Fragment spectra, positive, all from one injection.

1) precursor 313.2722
**Strong** 313.273 [C19H37O3+ (precursor)]; 95.085 [C7H11+]; 85.101 [C6H13+]; 71.085 [C5H11+]; 57.070 [C4H9+]
**Weak** 295.202; 273.075; 270.148; 257.246 [C16H33O2+]; 227.143; 149.023; 123.116 [C9H15+]; 109.101 [C8H13+]; 97.101 [C7H13+]; 91.054 [C7H7+]; 83.085 [C6H11+]; 81.070 [C6H9+]; 69.070 [C5H9+]; 67.054 [C5H7+]; 62.060; 57.034 [C3H5O+]; 55.054 [C4H7+]
Result: Tentatively the lipid MG 16:0 (C19H38O4, [M+H-H2O]+). tR 444 s.

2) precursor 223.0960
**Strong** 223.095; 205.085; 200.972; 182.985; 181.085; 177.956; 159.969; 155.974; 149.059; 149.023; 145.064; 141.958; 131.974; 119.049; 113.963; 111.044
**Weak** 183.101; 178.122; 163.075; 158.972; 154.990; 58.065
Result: C12H15O4+; most likely C12H14O4 as [M+H]+. No structure assigned. tR 443 s.

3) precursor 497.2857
**Strong** 497.285 [C28H42NaO6+ (precursor)]; 371.218 [C21H32NaO4+]
**Weak** 479.273; 474.177; 457.170; 456.167; 446.146; 412.243; 412.136; 372.221; 353.207 [C21H30NaO3+]; 284.042; 283.058; 240.015
Result: C28H42NaO6+; most likely C28H42O6 as [M+Na]+. No structure assigned. tR 436 s.

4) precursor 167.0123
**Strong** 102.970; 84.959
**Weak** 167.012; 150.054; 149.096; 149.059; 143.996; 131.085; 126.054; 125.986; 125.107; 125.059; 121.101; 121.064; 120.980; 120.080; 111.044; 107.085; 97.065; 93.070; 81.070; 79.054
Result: Probably not a sample metabolite as such: calcium adduct ion, CaC5H7N2O2+. tR 454 s.

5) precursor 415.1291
**Strong** 415.129 [C23H24ClO5+ (precursor)]; 373.119 [C21H22ClO4+]; 345.124 [C20H22ClO3+]
**Weak** 400.105; 387.134 [C22H24ClO4+]; 346.127; 312.170; 302.148; 270.278; 256.180; 214.107; 199.144; 171.149; 171.137; 123.116 [C9H15+]; 121.101; 119.085 [C9H11+]; 109.101 [C8H13+]; 95.085; 81.070; 69.070 [C5H9+]; 58.065
Result: C23H24ClO5+; most likely C23H23ClO5 as [M+H]+. No structure assigned. tR 451 s.
Candidates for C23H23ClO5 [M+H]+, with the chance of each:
CCC(C)C=C(C)C=CC1=CC2=C(Cl)C3=C(C(C)=O)C(=O)OC3(C)C(=O)C2=CO1, p=0.20
Rubrorotiorin, CCC(C)C=C(C)C=CC1=CC2=C(Cl)C(=O)C3(C)OC(=O)C(C(C)=O)=C3C2=CO1, p=0.19
something else, p=0.61

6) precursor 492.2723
**Strong** 492.270 [C28H39NNaO5+ (precursor)]; 297.205 [C17H29O4+]
**Weak** 453.317; 452.275; 451.322; 338.232 [C19H32NO4+]; 325.272; 298.211; 296.197 [C18H27NNaO+]; 246.220 [C17H28N+]; 217.046 [C10H10NaO4+]; 172.073 [C9H11NNaO+]; 161.020 [C7H6NaO3+]; 135.116; 135.080 [C9H11O+]; 109.101 [C8H13+]; 95.085 [C7H11+]; 83.085; 81.070 [C6H9+]; 69.070 [C5H9+]; 67.054 [C5H7+]; 59.049 [C3H7O+]
Result: Best ion formula, uncertain: C28H39NNaO5+. This ion alone may not settle the call. tR 443 s.

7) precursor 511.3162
**Strong** 511.317 [C25H48N2NaO5S+ (precursor)]
**Weak** 493.307 [C25H46N2NaO4S+]; 469.320; 437.243 [C21H38N2NaO4S+]; 385.195; 381.252 [C19H38N2NaO2S+]; 379.327; 378.322 [C23H42N2O2+•]; 377.319 [C20H45N2O2S+]; 301.119 [C11H22N2NaO4S+]; 171.116 [C13H15+]; 159.116 [C12H15+]; 158.104; 157.101 [C12H13+]; 135.080 [C9H11O+]; 116.107 [C6H14NO+]; 109.101 [C8H13+]; 95.085 [C7H11+]; 89.060; 81.070 [C6H9+]; 69.070 [C5H9+]; 57.070 [C4H9+]
Result: Best ion formula, uncertain: C25H48N2NaO5S+. tR 446 s.
Candidates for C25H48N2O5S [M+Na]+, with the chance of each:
CCCCCCCCCCCCCC(=O)SCCNC(=O)CCNC(=O)C(O)C(C)(C)CO (in silico), p=0.18
something else, p=0.82

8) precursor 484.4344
**Strong** 484.434 [C29H58NO4+ (precursor)]; 340.320 [C21H42NO2+]; 283.262 [C18H35O2+]; 73.028 [C3H5O2+]
**Weak** 444.211; 435.194; 412.178; 400.184; 341.323; 300.289 [C18H38NO2+]; 287.054; 284.266; 210.112; 129.091 [C7H13O2+]; 123.116 [C9H15+]; 103.075 [C5H11O2+]; 102.091 [C5H12NO+]; 85.065 [C5H9O+]; 84.081 [C5H10N+]; 81.070 [C6H9+]; 62.060 [C2H8NO+]; 59.049 [C3H7O+]
Result: Best ion formula, uncertain: C29H58NO4+. tR 441 s.

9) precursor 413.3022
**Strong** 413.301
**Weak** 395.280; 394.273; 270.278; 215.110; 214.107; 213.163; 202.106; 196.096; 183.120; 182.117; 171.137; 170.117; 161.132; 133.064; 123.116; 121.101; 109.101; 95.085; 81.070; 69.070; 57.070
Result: Low-mass fragments fit 171.137 C10H19O2+, 170.117 C9H16NO2+, 161.132 C12H17+, 123.116 C9H15+, 109.101 C8H13+, 95.085 C7H11+, 81.070 C6H9+, 69.070 C5H9+, 57.070 C4H9+. No confident formula. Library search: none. tR 449 s.

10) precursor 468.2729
**Strong** 274.216 [C18H28NO+]; 272.200 [C18H26NO+]; 162.091 [C10H12NO+]; 121.028 [C7H5O2+]
**Weak** 450.256; 422.267 [C27H36NO3+]; 382.236 [C24H32NO3+]; 366.242; 325.176; 275.219; 273.205; 270.220 [C19H28N+]; 195.065; 163.098; 161.083; 136.075; 122.032; 109.101 [C8H13+]; 95.085 [C7H11+]; 89.059; 81.070 [C6H9+]; 67.054 [C5H7+]
Result: Best ion formula, uncertain: C28H38NO5+. This scan alone may not settle the call. tR 436 s.

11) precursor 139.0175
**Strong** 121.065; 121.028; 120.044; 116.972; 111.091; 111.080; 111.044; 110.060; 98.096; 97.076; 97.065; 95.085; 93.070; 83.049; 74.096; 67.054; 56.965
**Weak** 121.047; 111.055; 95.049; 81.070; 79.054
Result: No confident formula. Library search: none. tR 437 s.

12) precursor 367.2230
**Strong** 367.223 [C22H32NaO3+ (precursor)]; 177.052 [C8H10NaO3+]
**Weak** 349.251; 218.078; 213.127; 178.055; 109.101; 95.085; 86.060; 81.070
Result: Best ion formula, uncertain: C22H32NaO3+. Likely class: Prenol lipids. tR 444 s.
Candidates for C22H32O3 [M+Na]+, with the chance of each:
Tricycloalternarene 4a, COC1CCC(=O)C2=C1OC1(C)CC=C(C(C)CCC=C(C)C)C1C2, p=0.19
Tricycloalternarene 4b, COC1CCC2=C(CC3C(C(C)CCC=C(C)C)=CCC3(C)O2)C1=O, p=0.16
something else, p=0.65

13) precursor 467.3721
**Strong** 467.371 [C28H51O5+ (precursor)]; 173.117 [C9H17O3+]; 109.101 [C8H13+]; 95.085 [C7H11+]; 81.070 [C6H9+]; 71.085 [C5H11+]; 67.054 [C5H7+]; 57.070 [C4H9+]
**Weak** 239.236 [C16H31O+]; 155.106 [C9H15O2+]; 123.117 [C9H15+]; 121.028 [C7H5O2+]; 119.085 [C9H11+]; 110.104; 97.101 [C7H13+]; 93.070 [C7H9+]; 89.059; 85.101 [C6H13+]; 83.085 [C6H11+]; 69.070 [C5H9+]; 59.049 [C3H7O+]; 55.054 [C4H7+]
Result: Best ion formula, uncertain: C28H51O5+. tR 443 s.

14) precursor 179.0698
**Strong** 179.070 [C10H11O3+ (precursor)]; 161.059 [C10H9O2+]; 138.055; 133.064 [C9H9O+]; 120.044; 119.049 [C8H7O+]; 105.070 [C8H9+]; 95.049 [C6H7O+]; 91.054 [C7H7+]; 58.065; 56.965
**Weak** 162.053; 160.039; 151.075 [C9H11O2+]; 138.091; 137.059 [C8H9O2+]; 136.075; 135.044 [C8H7O2+]; 124.039; 121.064 [C8H9O+]; 97.991; 57.034 [C3H5O+]
Result: C10H11O3+; most likely C10H10O3 as [M+H]+. No structure assigned. tR 436 s.

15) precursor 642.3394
**Strong** 191.106 [C12H15O2+]; 173.096 [C12H13O+]; 135.080 [C9H11O+]
**Weak** 493.257; 475.246 [C30H35O5+]; 457.236; 344.224; 343.220; 325.180 [C21H25O3+]; 209.116 [C12H17O3+]; 192.110; 163.075; 161.096 [C11H13O+]; 147.080; 136.083; 133.064; 121.064; 107.049 [C7H7O+]
Result: Tentatively CC(C)(c1ccc(OCC(O)COc2ccc(C(C)(C)c3ccc(OCC4CO4)cc3)cc2)cc1)c1ccc(OCC2CO2)cc1 (C39H44O7, [M+NH4]+). Likely class: Benzene and substituted derivatives. tR 447 s.
Candidates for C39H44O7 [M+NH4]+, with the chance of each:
CC(C)(c1ccc(OCC(O)COc2ccc(C(C)(C)c3ccc(OCC4CO4)cc3)cc2)cc1)c1ccc(OCC2CO2)cc1, p=0.70
something else, p=0.30

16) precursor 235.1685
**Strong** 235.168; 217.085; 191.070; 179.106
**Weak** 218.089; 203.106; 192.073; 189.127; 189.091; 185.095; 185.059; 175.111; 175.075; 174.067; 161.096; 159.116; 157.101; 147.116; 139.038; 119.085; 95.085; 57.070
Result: C15H23O2+; most likely C15H22O2 as [M+H]+. No structure assigned. tR 437 s.

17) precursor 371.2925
**Strong** 371.293 [C25H39O2+ (precursor)]; 297.256 [C22H33+]; 200.128; 182.117; 164.106; 163.148 [C12H19+]; 155.106 [C9H15O2+]; 149.132 [C11H17+]; 147.116 [C11H15+]; 136.112; 135.116 [C10H15+]; 123.116 [C9H15+]; 121.101; 109.101 [C8H13+]; 107.085 [C8H11+]; 95.085 [C7H11+]; 81.070 [C6H9+]
**Weak** 187.147 [C14H19+]; 161.132 [C12H17+]; 133.101 [C10H13+]; 119.085 [C9H11+]; 93.070 [C7H9+]
Result: Composition C25H39O2+; not identified further. This scan alone may not settle the call. tR 447 s.

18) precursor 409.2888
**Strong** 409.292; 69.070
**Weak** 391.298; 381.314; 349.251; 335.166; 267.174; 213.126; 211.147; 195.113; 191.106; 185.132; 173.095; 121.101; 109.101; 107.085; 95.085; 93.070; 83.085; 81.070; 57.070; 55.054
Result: Low-mass fragments fit 109.101 C8H13+, 107.085 C8H11+, 95.085 C7H11+, 93.070 C7H9+, 83.085 C6H11+, 81.070 C6H9+, 69.070 C5H9+, 57.070 C4H9+, 55.054 C4H7+. No confident formula. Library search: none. tR 454 s.

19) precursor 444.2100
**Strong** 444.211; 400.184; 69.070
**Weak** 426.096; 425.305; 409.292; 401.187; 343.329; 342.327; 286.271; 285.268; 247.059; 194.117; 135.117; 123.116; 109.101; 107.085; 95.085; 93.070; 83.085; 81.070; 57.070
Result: Low-mass fragments fit 135.117 C10H15+, 123.116 C9H15+, 109.101 C8H13+, 107.085 C8H11+, 95.085 C7H11+, 93.070 C7H9+, 83.085 C6H11+, 81.070 C6H9+, 69.070 C5H9+, 57.070 C4H9+. No confident formula. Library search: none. tR 440 s.

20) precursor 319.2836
**Strong** 151.096 [C6H15O4+]; 133.086; 89.059; 85.101 [C6H13+]; 71.085 [C5H11+]; 57.070 [C4H9+]
**Weak** 301.252; 296.099; 279.042; 278.174; 273.083; 272.080; 130.086; 109.101; 107.070 [C4H11O3+]; 97.101; 95.085 [C7H11+]; 93.070; 83.085; 81.070 [C6H9+]; 69.070 [C5H9+]; 60.045
Result: [M+H]+ of C18H38O4; a weak lead is Triethylene Glycol Monododecyl Ether, CCCCCCCCCCCCOCCOCCOCCO or something close to it. Likely class: Organooxygen compounds. tR 442 s.
Candidates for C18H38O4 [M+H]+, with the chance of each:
Triethylene Glycol Monododecyl Ether, CCCCCCCCCCCCOCCOCCOCCO, p=0.56
something else, p=0.44

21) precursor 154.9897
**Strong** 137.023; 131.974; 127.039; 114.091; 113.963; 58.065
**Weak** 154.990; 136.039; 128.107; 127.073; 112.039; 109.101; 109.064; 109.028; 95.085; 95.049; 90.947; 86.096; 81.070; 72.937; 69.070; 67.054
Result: Probably not a sample metabolite as such: iron adduct ion, FeC4H7N2O+. This scan alone may not settle the call. tR 434 s.

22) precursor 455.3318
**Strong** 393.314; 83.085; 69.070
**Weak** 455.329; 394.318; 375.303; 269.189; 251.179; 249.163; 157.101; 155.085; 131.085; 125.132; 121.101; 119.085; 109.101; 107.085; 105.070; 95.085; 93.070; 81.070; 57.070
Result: Low-mass fragments fit 157.101 C12H13+, 155.085 C12H11+, 131.085 C10H11+, 125.132 C9H17+, 119.085 C9H11+, 109.101 C8H13+, 107.085 C8H11+, 105.070 C8H9+, 95.085 C7H11+, 93.070 C7H9+, 83.085 C6H11+, 81.070 C6H9+, 69.070 C5H9+, 57.070 C4H9+. Candidate ion formulas, none certain: C30H47OS+ (100% of fragment height). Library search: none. tR 439 s.

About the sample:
Sample origin: Alternaria
Mass spectrometer: Q Exactive
Method: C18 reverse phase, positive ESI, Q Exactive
Material: fungal culture extract
Extract: ethyl acetate
Time: 3 weeks
Dataset: Chemical and Genetic Fungal Diversity
